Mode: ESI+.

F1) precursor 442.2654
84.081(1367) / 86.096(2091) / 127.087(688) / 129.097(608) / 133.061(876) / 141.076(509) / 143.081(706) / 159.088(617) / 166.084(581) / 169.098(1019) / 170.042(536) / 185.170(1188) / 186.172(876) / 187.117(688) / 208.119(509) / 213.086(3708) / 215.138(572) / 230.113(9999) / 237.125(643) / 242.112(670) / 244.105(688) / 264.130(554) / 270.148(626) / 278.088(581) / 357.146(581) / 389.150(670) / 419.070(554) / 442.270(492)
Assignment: C20H36N5O6+; most likely C20H35N5O6 as [M+H]+. No structure assigned. This scan alone may not settle the call. Confidence 0.92. RT = 117 s.
Chance of each structure for C20H35N5O6 [M+H]+: 0.08 CC(C)CC(N)C(=O)NC(C(=O)N1CCCC1C(=O)NC(CC(N)=O)C(=O)O)C(C)C (in silico); 0.05 CCC(C)C(N)C(=O)NC(C(=O)N1CCCC1C(=O)NC(CC(N)=O)C(=O)O)C(C)C (in silico); 0.87 other
Peaks: 84.081 = C5H10N+; 86.096 = C5H12N+; 127.087 = C6H11N2O+; 133.061 = C4H9N2O3+; 143.081 = C6H11N2O2+; 159.088 = C5H11N4O2+; 186.172 = C8H20N5+; 215.138 = C10H19N2O3+; 230.113 = C9H16N3O4+; 237.125 = C12H17N2O3+; 244.105 = C8H14N5O4+; 264.130 = C8H18N5O5+; 270.148 = C17H20NO2+; 442.270 = C20H36N5O6+ (precursor)

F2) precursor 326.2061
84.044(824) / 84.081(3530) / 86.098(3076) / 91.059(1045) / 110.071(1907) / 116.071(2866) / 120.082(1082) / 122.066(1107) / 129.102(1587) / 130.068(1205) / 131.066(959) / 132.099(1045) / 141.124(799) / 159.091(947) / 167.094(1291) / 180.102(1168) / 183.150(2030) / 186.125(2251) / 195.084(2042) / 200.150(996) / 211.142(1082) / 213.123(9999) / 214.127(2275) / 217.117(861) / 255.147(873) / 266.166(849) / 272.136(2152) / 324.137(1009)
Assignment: C16H28N3O4+; most likely C16H27N3O4 as [M+H]+. No structure assigned. This scan alone may not settle the call. Confidence 0.76. RT = 128 s.
Chance of each structure for C16H27N3O4 [M+H]+: 0.31 Ile-Pro-Pro, CCC(C)C(N)C(=O)N1CCCC1C(=O)N1CCCC1C(=O)O; 0.26 Leu-Pro-Pro, CC(C)CC(N)C(=O)N1CCCC1C(=O)N1CCCC1C(=O)O; 0.43 other
Peaks: 84.044 = C4H6NO+; 84.081 = C5H10N+; 110.071 = C5H8N3+; 116.071 = C5H10NO2+; 129.102 = C6H13N2O+; 159.091 = C10H11N2+; 167.094 = C9H13NO2+•; 180.102 = C10H14NO2+; 183.150 = C10H19N2O+; 213.123 = C10H17N2O3+; 217.117 = C9H17N2O4+

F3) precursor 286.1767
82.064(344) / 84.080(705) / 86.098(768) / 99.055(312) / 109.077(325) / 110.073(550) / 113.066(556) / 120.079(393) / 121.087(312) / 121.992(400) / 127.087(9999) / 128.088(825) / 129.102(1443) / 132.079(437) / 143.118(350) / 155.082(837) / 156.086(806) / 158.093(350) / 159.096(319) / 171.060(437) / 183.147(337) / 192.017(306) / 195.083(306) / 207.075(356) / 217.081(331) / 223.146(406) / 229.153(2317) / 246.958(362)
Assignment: C13H24N3O4+; most likely C13H23N3O4 as [M+H]+. No structure assigned. This scan alone may not settle the call. Confidence 0.84. RT = 127 s.
Chance of each structure for C13H23N3O4 [M+H]+: 0.11 Gly-Pro-Ile, CCC(C)C(NC(=O)C1CCCN1C(=O)CN)C(=O)O; 0.07 Gly-Pro-Leu, CC(C)CC(NC(=O)C1CCCN1C(=O)CN)C(=O)O; 0.82 other
Peaks: 127.087 = C6H11N2O+; 129.102 = C6H13N2O+; 155.082 = C7H11N2O2+

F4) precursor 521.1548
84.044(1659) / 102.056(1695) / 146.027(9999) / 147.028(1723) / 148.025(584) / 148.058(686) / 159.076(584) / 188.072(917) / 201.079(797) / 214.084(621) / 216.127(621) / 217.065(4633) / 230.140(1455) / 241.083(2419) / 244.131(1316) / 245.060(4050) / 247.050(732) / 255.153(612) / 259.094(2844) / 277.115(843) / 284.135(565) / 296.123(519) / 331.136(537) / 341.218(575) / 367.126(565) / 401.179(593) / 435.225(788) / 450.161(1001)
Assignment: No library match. No confident formula. By mass alone: 159.076 C6H11N2O3+, 102.056 C4H8NO2+, 84.044 C4H6NO+. RT = 120 s

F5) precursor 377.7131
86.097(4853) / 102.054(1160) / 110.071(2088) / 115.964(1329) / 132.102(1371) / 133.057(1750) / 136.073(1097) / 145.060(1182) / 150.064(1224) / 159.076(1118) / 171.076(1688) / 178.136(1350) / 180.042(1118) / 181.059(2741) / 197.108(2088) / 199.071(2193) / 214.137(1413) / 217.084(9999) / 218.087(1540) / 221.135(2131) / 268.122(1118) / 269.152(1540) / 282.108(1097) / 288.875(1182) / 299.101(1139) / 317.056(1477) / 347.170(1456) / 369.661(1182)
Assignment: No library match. No confident formula. By mass alone: 171.076 C7H11N2O3+, 159.076 C6H11N2O3+, 145.060 C5H9N2O3+, 86.097 C5H12N+. RT = 125 s

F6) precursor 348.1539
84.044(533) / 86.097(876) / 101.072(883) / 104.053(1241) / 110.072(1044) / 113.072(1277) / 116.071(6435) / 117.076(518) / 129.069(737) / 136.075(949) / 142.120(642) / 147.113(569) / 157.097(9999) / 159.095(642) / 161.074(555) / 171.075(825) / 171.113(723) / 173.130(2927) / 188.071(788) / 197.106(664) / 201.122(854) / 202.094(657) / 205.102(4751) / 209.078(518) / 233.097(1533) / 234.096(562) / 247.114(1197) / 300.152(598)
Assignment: C17H22N3O5+; most likely C17H21N3O5 as [M+H]+. No structure assigned. This scan alone may not settle the call. Confidence 0.77. RT = 126 s.
Peaks: 84.044 = C4H6NO+; 86.097 = C5H12N+; 116.071 = C5H10NO2+; 129.069 = C10H9+; 136.075 = C8H10NO+; 147.113 = C6H15N2O2+; 157.097 = C7H13N2O2+; 171.113 = C8H15N2O2+; 188.071 = C11H10NO2+; 197.106 = C13H13N2+

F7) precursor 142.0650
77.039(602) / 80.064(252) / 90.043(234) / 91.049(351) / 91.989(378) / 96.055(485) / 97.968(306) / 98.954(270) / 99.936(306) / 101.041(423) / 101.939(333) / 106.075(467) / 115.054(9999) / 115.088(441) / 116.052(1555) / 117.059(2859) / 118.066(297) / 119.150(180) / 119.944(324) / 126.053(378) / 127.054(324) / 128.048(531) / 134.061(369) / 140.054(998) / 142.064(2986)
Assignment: Best ion formula, uncertain: C10H8N+. This scan alone may not settle the call. Confidence 0.89. RT = 122 s.
Peaks: 77.039 = C6H5+ (loss of C4H3N); 115.054 = C9H7+ (loss of HCN); 142.064 = C10H8N+ (precursor)

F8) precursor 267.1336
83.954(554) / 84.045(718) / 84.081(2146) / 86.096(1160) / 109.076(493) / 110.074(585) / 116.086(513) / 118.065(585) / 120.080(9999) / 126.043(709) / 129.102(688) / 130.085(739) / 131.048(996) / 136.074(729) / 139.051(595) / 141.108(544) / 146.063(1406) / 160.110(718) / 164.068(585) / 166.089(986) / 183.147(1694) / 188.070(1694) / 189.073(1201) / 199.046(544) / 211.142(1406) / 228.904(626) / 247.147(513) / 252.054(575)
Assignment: Best ion formula, uncertain: C13H19N2O4+. Confidence 0.54. RT = 116 s.
Peaks: 84.081 = C5H10N+; 86.096 = C5H12N+; 109.076 = C6H9N2+; 118.065 = C8H8N+; 120.080 = C8H10N+; 129.102 = C6H13N2O+; 130.085 = C6H12NO2+; 131.048 = C9H7O+; 188.070 = C11H10NO2+ (loss of C2H9NO2)

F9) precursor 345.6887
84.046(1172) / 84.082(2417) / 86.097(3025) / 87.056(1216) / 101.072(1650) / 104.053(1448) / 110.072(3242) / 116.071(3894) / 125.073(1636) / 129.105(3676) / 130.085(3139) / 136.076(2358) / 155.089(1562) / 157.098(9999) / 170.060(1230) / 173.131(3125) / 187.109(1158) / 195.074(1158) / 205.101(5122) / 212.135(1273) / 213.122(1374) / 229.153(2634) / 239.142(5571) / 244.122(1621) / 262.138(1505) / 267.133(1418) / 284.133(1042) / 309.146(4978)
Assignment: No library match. No confident formula. By mass alone: 136.076 C8H10NO+, 116.071 C5H10NO2+, 101.072 C4H9N2O+, 87.056 C3H7N2O+, 86.097 C5H12N+. RT = 127 s

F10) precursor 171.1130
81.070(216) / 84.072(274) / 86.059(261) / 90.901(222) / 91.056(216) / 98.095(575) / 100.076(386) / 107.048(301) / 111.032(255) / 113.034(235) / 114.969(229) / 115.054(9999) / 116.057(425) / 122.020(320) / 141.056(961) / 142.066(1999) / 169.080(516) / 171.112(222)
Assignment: Best ion formula, uncertain: C8H15N2O2+. Much of the strong signal is not assigned to this ion. RT = 118 s

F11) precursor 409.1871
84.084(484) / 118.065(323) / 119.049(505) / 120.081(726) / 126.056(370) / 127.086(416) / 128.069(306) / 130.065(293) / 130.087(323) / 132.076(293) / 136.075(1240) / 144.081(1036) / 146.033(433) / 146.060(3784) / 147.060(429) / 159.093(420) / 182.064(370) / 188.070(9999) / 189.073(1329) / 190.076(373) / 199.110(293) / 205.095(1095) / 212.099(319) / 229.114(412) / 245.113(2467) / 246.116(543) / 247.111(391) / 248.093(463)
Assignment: The ion is C22H25N4O4+. This scan alone may not settle the call. Confidence 0.98. RT = 117 s.
Chance of each structure: 0.25 Tryptophan, NC(Cc1c[nH]c2ccccc12)C(=O)O as [2M+H]+; 0.09 NCC(=O)NC(Cc1ccccc1)C(=O)NC(Cc1c[nH]c2ccccc12)C(=O)O as [M+H]+; 0.04 NC(Cc1ccccc1)C(=O)NCC(=O)NC(Cc1c[nH]c2ccccc12)C(=O)O as [M+H]+; 0.62 other
Peaks: 119.049 = C8H7O+; 120.081 = C8H10N+; 127.086 = C6H11N2O+; 136.075 = C6H8N4+•; 144.081 = C10H10N+; 146.060 = C9H8NO+; 188.070 = C11H10NO2+; 248.093 = C13H14NO4+

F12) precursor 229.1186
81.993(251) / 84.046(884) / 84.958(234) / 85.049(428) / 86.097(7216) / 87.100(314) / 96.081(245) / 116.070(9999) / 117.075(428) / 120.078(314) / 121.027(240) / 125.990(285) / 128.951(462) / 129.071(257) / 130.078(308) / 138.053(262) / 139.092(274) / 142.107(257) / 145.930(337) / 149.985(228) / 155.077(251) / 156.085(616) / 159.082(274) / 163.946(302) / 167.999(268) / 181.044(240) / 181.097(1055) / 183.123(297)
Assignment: C10H17N2O4+; most likely C10H16N2O4 as [M+H]+. No structure assigned. Confidence 0.72. RT = 123 s.
Peaks: 86.097 = C5H12N+; 116.070 = C5H10NO2+; 181.097 = C9H13N2O2+ (loss of CH4O2)

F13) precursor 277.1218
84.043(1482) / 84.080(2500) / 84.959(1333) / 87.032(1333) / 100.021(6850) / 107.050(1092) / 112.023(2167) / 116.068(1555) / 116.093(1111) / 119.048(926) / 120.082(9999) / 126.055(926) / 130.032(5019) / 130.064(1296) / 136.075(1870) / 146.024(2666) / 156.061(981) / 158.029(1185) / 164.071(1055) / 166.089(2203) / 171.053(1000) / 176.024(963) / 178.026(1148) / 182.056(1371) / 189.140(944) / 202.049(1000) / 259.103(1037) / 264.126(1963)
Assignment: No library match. Tentative formulas, best first: C11H21N2O4S+ (63% of fragment height). By mass alone: 130.064 C9H8N+, 120.082 C8H10N+, 107.050 C7H7O+, 84.080 C5H10N+. RT = 126 s

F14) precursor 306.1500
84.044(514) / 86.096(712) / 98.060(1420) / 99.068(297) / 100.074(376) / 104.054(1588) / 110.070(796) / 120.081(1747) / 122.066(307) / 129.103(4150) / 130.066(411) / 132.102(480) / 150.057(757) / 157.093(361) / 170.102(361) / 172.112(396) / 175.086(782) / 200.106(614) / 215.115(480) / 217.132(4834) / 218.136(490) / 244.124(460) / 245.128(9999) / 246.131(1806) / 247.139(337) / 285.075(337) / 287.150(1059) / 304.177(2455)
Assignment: Best ion formula, uncertain: C12H24N3O4S+. This scan alone may not settle the call. Much of the strong signal is not assigned to this ion. RT = 120 s

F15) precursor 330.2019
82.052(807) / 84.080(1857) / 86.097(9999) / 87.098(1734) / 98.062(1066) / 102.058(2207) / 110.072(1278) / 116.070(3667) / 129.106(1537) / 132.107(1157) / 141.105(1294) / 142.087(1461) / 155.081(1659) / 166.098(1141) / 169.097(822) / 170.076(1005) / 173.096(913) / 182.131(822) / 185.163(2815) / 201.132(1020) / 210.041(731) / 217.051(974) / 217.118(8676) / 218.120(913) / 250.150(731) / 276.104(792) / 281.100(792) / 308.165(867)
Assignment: Best ion formula, uncertain: C15H28N3O5+. Confidence 0.56. RT = 127 s.
Chance of each structure for C15H27N3O5 [M+H]+: 0.22 Ile-Thr-Pro, CCC(C)C(N)C(=O)NC(C(=O)N1CCCC1C(=O)O)C(C)O; 0.09 Leu-Thr-Pro, CC(C)CC(N)C(=O)NC(C(=O)N1CCCC1C(=O)O)C(C)O; 0.07 Leu-Pro-Thr, CC(C)CC(N)C(=O)N1CCCC1C(=O)NC(C(=O)O)C(C)O; 0.06 Ile-Pro-Thr, CCC(C)C(N)C(=O)N1CCCC1C(=O)NC(C(=O)O)C(C)O; 0.56 other
Peaks: 84.080 = C5H10N+; 86.097 = C5H12N+; 116.070 = C5H10NO2+; 142.087 = C7H12NO2+; 155.081 = C7H11N2O2+; 166.098 = C8H12N3O+; 169.097 = C8H13N2O2+; 173.096 = C12H13O+; 217.118 = C9H17N2O4+

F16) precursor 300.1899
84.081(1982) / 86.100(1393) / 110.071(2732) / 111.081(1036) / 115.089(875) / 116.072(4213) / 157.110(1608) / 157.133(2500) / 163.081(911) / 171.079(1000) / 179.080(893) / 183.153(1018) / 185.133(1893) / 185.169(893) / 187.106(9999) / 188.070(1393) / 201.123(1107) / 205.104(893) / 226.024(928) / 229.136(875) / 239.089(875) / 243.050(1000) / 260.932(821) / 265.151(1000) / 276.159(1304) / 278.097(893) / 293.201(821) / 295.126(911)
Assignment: Best ion formula, uncertain: C14H26N3O4+. This scan alone may not settle the call. RT = 122 s

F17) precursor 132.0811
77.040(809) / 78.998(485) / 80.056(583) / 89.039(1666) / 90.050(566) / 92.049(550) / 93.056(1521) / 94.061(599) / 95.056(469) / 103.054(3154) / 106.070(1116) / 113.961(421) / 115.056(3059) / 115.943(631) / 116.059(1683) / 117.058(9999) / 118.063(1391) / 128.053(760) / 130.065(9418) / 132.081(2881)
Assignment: The ion is C9H10N+. This scan alone may not settle the call. RT = 117 s

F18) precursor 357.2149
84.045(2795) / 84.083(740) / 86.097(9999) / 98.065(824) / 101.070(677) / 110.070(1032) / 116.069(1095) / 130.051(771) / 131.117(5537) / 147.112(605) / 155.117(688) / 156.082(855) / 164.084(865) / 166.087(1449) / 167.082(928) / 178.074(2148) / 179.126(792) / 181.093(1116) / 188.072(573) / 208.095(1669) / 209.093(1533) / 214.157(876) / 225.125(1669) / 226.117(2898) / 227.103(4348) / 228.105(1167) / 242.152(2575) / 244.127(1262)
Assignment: Tentatively Ile-Gln-Pro, CCC(C)C(N)C(=O)NC(CCC(N)=O)C(=O)N1CCCC1C(=O)O or a related isomer (C16H28N4O5, [M+H]+). Confidence 0.50. RT = 119 s.
Peaks: 84.045 = C4H6NO+; 86.097 = C5H12N+; 101.070 = C4H9N2O+; 130.051 = C5H8NO3+; 147.112 = C6H15N2O2+; 156.082 = C11H10N+; 166.087 = C9H12NO2+; 167.082 = C8H11N2O2+; 178.074 = C9H10N2O2+•; 181.093 = C4H13N4O4+; 208.095 = C9H12N4O2+•; 209.093 = C10H13N2O3+; 225.125 = C14H15N3+•; 227.103 = C10H15N2O4+

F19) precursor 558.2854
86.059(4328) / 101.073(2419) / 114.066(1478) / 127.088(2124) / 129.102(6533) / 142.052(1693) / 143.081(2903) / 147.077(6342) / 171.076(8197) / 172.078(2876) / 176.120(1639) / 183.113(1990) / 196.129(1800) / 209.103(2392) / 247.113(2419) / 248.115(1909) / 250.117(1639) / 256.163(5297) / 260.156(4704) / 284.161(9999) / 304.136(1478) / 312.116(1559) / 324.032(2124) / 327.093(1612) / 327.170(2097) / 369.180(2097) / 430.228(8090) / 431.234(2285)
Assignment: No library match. No confident formula. By mass alone: 171.076 C7H11N2O3+, 114.066 C4H8N3O+. RT = 128 s

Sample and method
Organism: Prevotella nigrescens
Instrument: maXis
Preparation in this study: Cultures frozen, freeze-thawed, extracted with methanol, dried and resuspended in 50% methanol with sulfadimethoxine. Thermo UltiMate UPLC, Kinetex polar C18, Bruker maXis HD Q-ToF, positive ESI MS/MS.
This injection: material: bacterial culture; time: 72 h anaerobic incubation; medium: reinforced clostridial medium with bile salts; extract: methanol; method: polar C18 reverse phase, positive ESI, maXis Q-ToF; strain: Prevotella nigrescens F0103
Title: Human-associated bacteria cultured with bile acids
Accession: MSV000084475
